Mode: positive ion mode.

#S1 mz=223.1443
Mz:55.055 i:29 ion:C4H7+
Mz:58.066 i:3 ion:C3H8N+
Mz:59.050 i:3 ion:C3H7O+
Mz:78.974 i:3
Mz:83.049 i:8 ion:C5H7O+
Mz:87.044 i:4 ion:C4H7O2+
Mz:92.024 i:4
Mz:101.060 i:60 ion:C5H9O2+
Mz:123.091 i:67 ion:C7H11N2+
Mz:137.108 i:4 ion:C8H13N2+ (C4H6O2 lost)
Mz:141.870 i:3
Mz:223.144 i:100 ion:C12H19N2O2+ (precursor)
ID: Ion formula C12H19N2O2+; adduct and structure open. This scan alone may not settle the call. It comes off at 0.5 min.

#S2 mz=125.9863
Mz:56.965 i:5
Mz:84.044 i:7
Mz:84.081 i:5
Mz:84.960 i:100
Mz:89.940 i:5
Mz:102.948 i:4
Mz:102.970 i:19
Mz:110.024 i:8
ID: Probably not a sample metabolite as such: calcium adduct ion, CaC3H4NO2+. It comes off at 0.6 min.

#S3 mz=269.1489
Mz:69.045 i:13 ion:C3H5N2+
Mz:83.950 i:6
Mz:108.069 i:6 ion:C6H8N2+•
Mz:169.097 i:29 ion:C8H13N2O2+
Mz:209.129 i:8 ion:C11H17N2O2+ (C2H4O2 lost)
Mz:224.126 i:7
Mz:269.150 i:100 ion:C13H21N2O4+ (precursor)
ID: Ion formula probably C13H21N2O4+. This ion alone may not settle the call. It comes off at 0.6 min.

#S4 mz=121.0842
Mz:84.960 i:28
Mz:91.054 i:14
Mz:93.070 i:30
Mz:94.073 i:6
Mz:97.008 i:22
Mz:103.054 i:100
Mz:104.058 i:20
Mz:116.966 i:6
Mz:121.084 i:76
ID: Ion formula C8H10N+; adduct and structure open. The selected precursor is its M+1 isotope peak. It comes off at 0.6 min.

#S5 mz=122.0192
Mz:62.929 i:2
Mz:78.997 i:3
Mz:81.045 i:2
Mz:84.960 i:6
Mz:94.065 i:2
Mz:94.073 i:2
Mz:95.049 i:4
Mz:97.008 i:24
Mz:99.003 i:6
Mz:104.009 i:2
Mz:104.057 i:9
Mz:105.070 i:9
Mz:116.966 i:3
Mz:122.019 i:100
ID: No confident match or formula. It comes off at 0.6 min.

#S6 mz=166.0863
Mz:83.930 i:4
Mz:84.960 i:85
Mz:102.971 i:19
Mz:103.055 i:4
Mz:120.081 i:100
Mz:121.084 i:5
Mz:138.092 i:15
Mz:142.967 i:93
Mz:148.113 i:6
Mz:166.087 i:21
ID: Likely Phenylalanine, NC(Cc1ccccc1)C(=O)O (C9H11NO2, [M+H]+). Some main peaks are unassigned, so the spectrum may be mixed. It comes off at 0.7 min.

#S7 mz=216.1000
Mz:93.070 i:6 ion:C7H9+
Mz:96.044 i:32 ion:C5H6NO+
Mz:121.065 i:100 ion:C8H9O+ (C5H5NO lost)
Mz:138.092 i:7
Mz:157.026 i:15
Mz:216.101 i:14 ion:C13H14NO2+ (precursor)
ID: Likely formula C13H13NO2 ([M+H]+, ion C13H14NO2+). It comes off at 0.7 min.

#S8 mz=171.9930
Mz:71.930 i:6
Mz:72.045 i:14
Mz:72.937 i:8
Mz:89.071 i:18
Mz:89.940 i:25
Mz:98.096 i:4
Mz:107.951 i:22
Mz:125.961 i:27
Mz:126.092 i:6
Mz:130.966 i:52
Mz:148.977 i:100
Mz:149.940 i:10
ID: Likely inorganic or metal-containing ion. It comes off at 0.7 min.

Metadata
Source: Rattus norvegicus
Acquired on: Q Exactive
Material: cecum
Setting: site NY
Method: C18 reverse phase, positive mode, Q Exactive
Extract: 50% MeOH
Project: CMI - SEED - Cecum Metabolomics
Repository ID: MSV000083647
